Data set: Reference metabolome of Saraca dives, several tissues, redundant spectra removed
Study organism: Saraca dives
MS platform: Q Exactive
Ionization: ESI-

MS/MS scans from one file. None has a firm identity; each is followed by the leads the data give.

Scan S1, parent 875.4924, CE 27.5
[[70.0914,13] [171.1021,9](C9H15O3-) [253.0927,39](C9H17O8-) [293.2120,100](C18H29O3-) [294.2151,13] [327.2177,91](C18H31O5-) [529.3009,9](C27H45O10-) [563.3061,24] [839.5182,10](C45H75O14- (HCl lost)) [875.4915,38](C45H76ClO14- (precursor))]
-> Best ion formula, uncertain: C45H76ClO14-.

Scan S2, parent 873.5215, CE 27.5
[[85.0295,8](C4H5O2-) [171.1026,26](C9H15O3-) [211.1338,11](C12H19O3-) [229.1443,8](C12H21O4-) [253.0928,17](C9H17O8-) [327.2174,100](C18H31O5-) [328.2208,11] [563.3066,9](C27H47O12-)]
-> Best ion formula, uncertain: C45H77O16-.

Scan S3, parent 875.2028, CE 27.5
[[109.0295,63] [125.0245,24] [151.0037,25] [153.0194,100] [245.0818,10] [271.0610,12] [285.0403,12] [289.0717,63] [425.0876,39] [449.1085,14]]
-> By mass alone: 125.0245 C6H5O3-, 109.0295 C6H5O2-.

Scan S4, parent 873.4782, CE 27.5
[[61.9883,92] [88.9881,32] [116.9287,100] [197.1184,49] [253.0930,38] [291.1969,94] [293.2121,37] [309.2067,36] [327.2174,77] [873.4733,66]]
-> No annotation.

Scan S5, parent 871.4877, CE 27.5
[[61.9883,45] [71.0138,8](C3H3O2-) [78.9590,10] [78.9858,8](CH3O2S-) [79.9573,20] [80.9651,100](HO3S-) [94.9809,20](CH3O3S-) [164.9859,12](C4H5O5S-) [225.0074,20](C6H9O7S-) [871.4882,92](C45H75O14S- (precursor))]
-> Best ion formula, uncertain: C45H75O14S-.

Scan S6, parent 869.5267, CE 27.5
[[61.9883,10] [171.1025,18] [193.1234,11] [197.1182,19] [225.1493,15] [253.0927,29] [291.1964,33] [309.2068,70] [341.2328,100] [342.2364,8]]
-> By mass alone: 171.1025 C9H15O3-.

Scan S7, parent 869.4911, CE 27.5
[[61.9883,71] [96.9601,44] [153.0921,26](C9H13O2-) [171.1026,42](C9H15O3-) [209.1181,79](C12H17O3-) [253.0924,18](C9H17O8-) [289.1811,22](C18H25O3-) [307.1913,100](C18H27O4-) [325.2018,51](C18H29O5-) [543.2811,20](C27H43O11-)]
-> Best ion formula, uncertain: C45H73O16-.

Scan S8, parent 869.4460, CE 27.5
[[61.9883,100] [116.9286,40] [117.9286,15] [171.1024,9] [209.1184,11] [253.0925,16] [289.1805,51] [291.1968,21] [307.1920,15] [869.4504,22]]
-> No annotation.
